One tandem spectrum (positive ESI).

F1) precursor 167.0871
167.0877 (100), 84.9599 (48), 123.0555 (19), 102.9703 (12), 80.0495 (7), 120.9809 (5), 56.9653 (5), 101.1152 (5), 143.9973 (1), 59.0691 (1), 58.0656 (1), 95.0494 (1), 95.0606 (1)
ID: No confident match or formula. RT = 92 s

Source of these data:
Organism: Camellia sinensis
Instrument: Thermo Q-Exactive Focus
Sample metadata: material: dark tea leaves
Data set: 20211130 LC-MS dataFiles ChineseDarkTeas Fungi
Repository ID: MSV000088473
